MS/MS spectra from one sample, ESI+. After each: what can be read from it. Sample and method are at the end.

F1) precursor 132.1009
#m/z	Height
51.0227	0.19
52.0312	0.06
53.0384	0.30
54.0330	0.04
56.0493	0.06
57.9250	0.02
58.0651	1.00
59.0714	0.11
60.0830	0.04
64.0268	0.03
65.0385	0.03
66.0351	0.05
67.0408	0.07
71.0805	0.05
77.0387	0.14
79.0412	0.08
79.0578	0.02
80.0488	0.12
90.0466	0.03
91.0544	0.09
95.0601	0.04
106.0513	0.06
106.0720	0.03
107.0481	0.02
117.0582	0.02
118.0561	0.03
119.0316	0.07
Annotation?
Ion C6H14NO2+, likely [M+H]+ of C6H13NO2; structure open. Estimated probability 0.83. It comes off at 0.6 min.
Ranked candidates for C6H13NO2 [M+H]+: Alanine betaine, CC(C(=O)[O-])[N+](C)(C)C, p=0.10 | none of these, p=0.90
Assigned peaks: 51.0227: C4H3+ (loss of C2H11NO2) | 53.0384: C4H5+ (loss of C2H9NO2) | 56.0493: C3H6N+ (loss of C3H8O2) | 58.0651: C3H8N+ (loss of C3H6O2) | 66.0351: C4H4N+ (loss of C2H10O2) | 80.0488: C5H6N+ (loss of CH8O2)

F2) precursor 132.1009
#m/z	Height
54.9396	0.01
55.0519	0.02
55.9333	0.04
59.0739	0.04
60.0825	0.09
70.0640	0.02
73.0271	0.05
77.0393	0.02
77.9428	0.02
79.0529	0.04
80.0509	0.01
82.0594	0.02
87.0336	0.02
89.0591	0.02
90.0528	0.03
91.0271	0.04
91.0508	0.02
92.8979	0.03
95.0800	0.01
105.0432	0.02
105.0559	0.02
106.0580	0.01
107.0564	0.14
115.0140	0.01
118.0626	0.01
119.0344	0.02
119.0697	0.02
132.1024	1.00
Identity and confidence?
Tentative composition C6H14NO2+. It comes off at 0.7 min.

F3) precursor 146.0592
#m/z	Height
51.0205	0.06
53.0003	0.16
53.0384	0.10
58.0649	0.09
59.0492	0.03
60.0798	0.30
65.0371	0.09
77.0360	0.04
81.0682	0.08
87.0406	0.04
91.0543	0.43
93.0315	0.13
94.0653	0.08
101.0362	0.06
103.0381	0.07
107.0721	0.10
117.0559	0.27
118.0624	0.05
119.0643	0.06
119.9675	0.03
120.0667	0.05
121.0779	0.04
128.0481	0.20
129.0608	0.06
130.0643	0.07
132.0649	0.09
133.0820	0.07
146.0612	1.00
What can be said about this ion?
Precursor loses H2O to 128.0481. Low-mass fragments fit 94.0653 C6H8N+, 91.0543 C7H7+, 58.0649 C3H8N+. Possible markers: 91.0543 (benzyl or tropylium). No confident formula. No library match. It comes off at 0.7 min.

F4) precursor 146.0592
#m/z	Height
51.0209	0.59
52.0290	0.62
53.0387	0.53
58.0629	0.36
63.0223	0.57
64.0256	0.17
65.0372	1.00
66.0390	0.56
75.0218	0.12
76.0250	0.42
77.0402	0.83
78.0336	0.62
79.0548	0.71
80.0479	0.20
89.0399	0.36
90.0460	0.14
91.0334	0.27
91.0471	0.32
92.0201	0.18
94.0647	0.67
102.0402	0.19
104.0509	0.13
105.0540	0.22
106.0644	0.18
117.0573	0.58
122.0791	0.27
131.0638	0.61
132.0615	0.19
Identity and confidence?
Tentative composition C9H8NO+. It comes off at 0.7 min.

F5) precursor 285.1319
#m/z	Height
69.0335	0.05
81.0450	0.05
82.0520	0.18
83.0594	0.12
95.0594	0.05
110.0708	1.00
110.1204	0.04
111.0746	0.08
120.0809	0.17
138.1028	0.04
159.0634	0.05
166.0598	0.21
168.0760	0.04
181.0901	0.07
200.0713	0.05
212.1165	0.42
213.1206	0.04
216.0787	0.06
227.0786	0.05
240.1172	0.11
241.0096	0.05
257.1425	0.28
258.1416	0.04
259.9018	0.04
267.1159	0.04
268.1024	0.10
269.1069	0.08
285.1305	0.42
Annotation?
Tentatively CYCLO(-HIS-PHE), O=C1NC(Cc2cnc[nH]2)C(=O)NC1Cc1ccccc1 or a related isomer (C15H16N4O2, [M+H]+). Likely class: Carboxylic acids and derivatives. Estimated probability 0.68. It comes off at 0.7 min.
Ranked candidates: CYCLO(-HIS-PHE), O=C1NC(Cc2cnc[nH]2)C(=O)NC1Cc1ccccc1 as [M+H]+, p=0.68 | Phe-his, NC(Cc1ccccc1)C(=O)NC(Cc1cnc[nH]1)C(=O)O as [M+H-H2O]+, p=0.09 | none of these, p=0.23
Assigned peaks: 69.0335: C4H5O+ | 81.0450: C4H5N2+ | 83.0594: C4H7N2+ | 95.0594: C5H7N2+ | 110.0708: C5H8N3+ | 120.0809: C8H10N+ | 138.1028: C7H12N3+ | 166.0598: C7H8N3O2+ | 200.0713: C12H10NO2+ (loss of C3H7N3) | 212.1165: C13H14N3+ (loss of C2H3NO2) | 227.0786: C13H11N2O2+ (loss of C2H6N2) | 285.1305: C15H17N4O2+ (precursor)

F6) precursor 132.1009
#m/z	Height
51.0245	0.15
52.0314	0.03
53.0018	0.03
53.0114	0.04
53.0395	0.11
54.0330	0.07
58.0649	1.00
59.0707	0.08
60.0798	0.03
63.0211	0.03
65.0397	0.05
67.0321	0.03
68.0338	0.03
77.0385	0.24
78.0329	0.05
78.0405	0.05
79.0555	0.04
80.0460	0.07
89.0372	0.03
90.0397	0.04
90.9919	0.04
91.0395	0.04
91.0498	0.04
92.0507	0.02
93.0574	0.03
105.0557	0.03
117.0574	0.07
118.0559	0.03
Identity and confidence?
Composition C6H14NO2+; not identified further. This scan alone may not settle the call. Estimated probability 0.97. It comes off at 0.7 min.
Assigned peaks: 53.0395: C4H5+ (loss of C2H9NO2) | 54.0330: C3H4N+ (loss of C3H10O2) | 58.0649: C3H8N+ (loss of C3H6O2) | 65.0397: C5H5+ (loss of CH9NO2) | 79.0555: C6H7+ (loss of 2 H2O + NH3)

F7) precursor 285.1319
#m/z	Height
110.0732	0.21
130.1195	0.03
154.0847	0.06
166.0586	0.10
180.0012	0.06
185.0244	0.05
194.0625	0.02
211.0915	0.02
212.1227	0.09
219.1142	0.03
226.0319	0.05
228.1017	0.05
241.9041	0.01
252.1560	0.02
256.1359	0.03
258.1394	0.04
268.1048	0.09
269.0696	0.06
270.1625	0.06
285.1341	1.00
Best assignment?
Composition C15H17N4O2+; not identified further. This scan alone may not settle the call. It comes off at 0.7 min.

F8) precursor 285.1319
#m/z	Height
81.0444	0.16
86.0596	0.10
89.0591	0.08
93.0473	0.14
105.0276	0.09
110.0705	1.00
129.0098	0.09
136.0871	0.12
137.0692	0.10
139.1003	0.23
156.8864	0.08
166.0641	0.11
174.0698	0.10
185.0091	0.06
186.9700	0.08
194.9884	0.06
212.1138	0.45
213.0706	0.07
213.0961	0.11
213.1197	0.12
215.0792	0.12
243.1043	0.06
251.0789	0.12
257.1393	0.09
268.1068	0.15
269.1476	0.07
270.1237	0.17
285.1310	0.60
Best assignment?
Tentatively CYCLO(-HIS-PHE), O=C1NC(Cc2cnc[nH]2)C(=O)NC1Cc1ccccc1 or a related isomer (C15H16N4O2, [M+H]+). Likely class: Carboxylic acids and derivatives. This scan alone may not settle the call. Estimated probability 0.65. It comes off at 0.7 min.
Ranked candidates: CYCLO(-HIS-PHE), O=C1NC(Cc2cnc[nH]2)C(=O)NC1Cc1ccccc1 as [M+H]+, p=0.65 | Phe-his, NC(Cc1ccccc1)C(=O)NC(Cc1cnc[nH]1)C(=O)O as [M+H-H2O]+, p=0.09 | none of these, p=0.26
Assigned peaks: 81.0444: C4H5N2+ | 86.0596: C4H8NO+ | 110.0705: C5H8N3+ | 136.0871: C7H10N3+ | 137.0692: C7H9N2O+ | 166.0641: C12H8N+ | 215.0792: C12H11N2O2+ (loss of C3H6N2) | 257.1393: C14H17N4O+ (loss of CO) | 268.1068: C15H14N3O2+ (loss of NH3) | 285.1310: C15H17N4O2+ (precursor)

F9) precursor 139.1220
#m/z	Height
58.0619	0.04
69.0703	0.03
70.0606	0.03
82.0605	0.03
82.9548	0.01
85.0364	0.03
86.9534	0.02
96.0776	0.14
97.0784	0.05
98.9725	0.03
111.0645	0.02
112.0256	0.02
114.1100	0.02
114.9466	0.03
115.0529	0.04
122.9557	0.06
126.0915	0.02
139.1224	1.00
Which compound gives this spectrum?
Tentative composition C8H15N2+. This ion alone may not settle the call. It comes off at 0.8 min.

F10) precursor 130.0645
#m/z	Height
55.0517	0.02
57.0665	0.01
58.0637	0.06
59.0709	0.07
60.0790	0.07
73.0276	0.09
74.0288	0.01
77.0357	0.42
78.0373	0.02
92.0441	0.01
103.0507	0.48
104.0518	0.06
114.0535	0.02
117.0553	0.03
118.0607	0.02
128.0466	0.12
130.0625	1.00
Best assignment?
No confident formula. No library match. It comes off at 0.9 min.

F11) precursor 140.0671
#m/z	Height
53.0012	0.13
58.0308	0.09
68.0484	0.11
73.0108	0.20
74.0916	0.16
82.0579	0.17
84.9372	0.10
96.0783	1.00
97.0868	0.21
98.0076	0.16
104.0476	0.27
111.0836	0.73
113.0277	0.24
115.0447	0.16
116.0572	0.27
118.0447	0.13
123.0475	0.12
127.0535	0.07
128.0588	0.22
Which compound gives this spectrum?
Tentative composition C5H11NNaO2+. This scan alone may not settle the call. Some main peaks are unassigned, so the spectrum may be mixed. It comes off at 0.9 min.

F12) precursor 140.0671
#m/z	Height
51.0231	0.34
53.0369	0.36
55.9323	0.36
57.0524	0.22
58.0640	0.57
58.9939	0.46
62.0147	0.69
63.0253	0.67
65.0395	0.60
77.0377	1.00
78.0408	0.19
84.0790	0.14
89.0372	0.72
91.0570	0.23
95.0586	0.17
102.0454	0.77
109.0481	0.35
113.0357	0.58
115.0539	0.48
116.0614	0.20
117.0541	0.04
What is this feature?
Composition C5H11NNaO2+; not identified further. This ion alone may not settle the call. Some main peaks are unassigned, so the spectrum may be mixed. It comes off at 0.9 min.

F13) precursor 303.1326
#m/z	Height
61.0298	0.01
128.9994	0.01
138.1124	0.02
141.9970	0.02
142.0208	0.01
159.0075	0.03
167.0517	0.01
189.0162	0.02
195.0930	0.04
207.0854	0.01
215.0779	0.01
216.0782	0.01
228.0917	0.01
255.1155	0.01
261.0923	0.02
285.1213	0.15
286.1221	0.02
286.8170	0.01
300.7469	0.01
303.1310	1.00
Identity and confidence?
Precursor loses H2O to 285.1213. Low-mass fragments fit 61.0298 C2H5O2+. No confident formula. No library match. It comes off at 1.0 min.

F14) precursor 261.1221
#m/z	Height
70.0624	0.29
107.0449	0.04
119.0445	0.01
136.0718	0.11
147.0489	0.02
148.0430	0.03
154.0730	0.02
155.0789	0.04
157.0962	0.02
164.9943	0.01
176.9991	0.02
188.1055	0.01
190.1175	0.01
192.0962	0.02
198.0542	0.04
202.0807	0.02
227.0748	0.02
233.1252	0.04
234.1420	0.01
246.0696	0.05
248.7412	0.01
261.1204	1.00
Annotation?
Composition C14H17N2O3+; not identified further. This scan alone may not settle the call. It comes off at 1.0 min.

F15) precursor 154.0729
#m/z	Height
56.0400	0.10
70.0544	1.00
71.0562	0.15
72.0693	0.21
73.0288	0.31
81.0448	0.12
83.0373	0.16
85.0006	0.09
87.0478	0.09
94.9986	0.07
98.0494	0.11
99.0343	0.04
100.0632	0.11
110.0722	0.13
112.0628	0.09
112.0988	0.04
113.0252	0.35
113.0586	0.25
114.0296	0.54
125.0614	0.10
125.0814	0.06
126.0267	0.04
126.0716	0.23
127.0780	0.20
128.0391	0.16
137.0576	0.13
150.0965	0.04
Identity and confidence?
Low-mass fragments fit 81.0448 C4H5N2+. No confident formula. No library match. It comes off at 1.0 min.

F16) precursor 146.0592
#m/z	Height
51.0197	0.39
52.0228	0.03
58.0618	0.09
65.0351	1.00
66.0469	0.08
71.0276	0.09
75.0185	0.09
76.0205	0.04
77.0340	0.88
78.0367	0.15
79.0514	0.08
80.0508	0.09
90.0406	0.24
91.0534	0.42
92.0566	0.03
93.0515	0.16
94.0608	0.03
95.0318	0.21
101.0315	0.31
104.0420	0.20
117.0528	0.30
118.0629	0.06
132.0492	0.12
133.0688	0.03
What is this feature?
Composition C9H8NO+; not identified further. Some main peaks are unassigned, so the spectrum may be mixed. It comes off at 1.1 min.

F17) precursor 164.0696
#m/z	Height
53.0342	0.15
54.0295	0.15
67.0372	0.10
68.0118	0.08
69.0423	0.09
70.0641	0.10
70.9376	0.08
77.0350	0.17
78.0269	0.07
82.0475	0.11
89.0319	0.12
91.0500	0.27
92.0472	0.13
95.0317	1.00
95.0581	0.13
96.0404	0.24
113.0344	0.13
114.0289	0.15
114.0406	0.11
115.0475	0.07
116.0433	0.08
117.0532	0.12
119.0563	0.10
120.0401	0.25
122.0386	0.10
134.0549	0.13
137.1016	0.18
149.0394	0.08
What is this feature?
Tentative composition C9H10NO2+. Some main peaks are unassigned, so the spectrum may be mixed. It comes off at 1.1 min.

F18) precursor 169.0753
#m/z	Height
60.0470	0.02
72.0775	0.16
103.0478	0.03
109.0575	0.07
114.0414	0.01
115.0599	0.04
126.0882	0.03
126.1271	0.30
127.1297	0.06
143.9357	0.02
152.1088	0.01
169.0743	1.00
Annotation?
Composition C11H9N2+; not identified further. This scan alone may not settle the call. It comes off at 1.1 min.

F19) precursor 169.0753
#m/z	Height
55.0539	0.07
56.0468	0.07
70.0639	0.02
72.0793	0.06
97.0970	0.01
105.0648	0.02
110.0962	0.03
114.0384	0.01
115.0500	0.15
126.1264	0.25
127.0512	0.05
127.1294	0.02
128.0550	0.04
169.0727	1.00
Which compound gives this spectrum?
No confident formula. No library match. It comes off at 1.1 min.

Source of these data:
Organism or sample type: Antarctic bacteria
Mass spectrometer: Agilent QTOF
Preparation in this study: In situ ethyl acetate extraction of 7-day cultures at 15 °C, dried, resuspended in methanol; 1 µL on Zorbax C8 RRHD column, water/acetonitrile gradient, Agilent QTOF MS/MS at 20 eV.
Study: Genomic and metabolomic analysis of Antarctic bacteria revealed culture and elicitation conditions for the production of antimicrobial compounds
